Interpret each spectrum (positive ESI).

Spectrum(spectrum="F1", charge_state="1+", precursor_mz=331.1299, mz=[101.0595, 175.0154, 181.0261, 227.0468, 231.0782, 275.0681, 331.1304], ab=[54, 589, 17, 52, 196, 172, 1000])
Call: Tentative composition C15H24O6P+. Observed at 4.7 min.
Fragment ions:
  331.1304 = C15H24O6P+ precursor
  275.0681 = C11H16O6P+
  231.0782 = C10H16O4P+
  227.0468 = C10H12O4P+
  175.0154 = C6H8O4P+
  101.0595 = C5H9O2+
Candidates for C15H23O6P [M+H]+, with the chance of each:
  CCCCOP(=O)(OCC1(CO)COC1)Oc1ccccc1 (in silico): 0.15
  other: 0.85

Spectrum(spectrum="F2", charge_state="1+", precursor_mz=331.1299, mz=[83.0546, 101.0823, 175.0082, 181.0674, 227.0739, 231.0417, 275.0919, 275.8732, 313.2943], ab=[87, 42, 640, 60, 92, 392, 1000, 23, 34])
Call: Tentative composition C18H15N6O+. May be an in-source fragment. Observed at 4.7 min.
Fragment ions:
  275.0919 = C16H11N4O+

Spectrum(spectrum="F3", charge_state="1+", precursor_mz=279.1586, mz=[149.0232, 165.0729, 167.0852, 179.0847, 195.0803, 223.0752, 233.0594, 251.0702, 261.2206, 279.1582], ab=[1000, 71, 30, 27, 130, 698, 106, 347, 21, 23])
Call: Likely formula C16H22O4 ([M+H]+, ion C16H23O4+). Observed at 4.7 min.

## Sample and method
Mass spectrometer: LTQ Velos ETD
Method: LC-MS/MS lipidomics positive mode
Run type: pooled QC
Project: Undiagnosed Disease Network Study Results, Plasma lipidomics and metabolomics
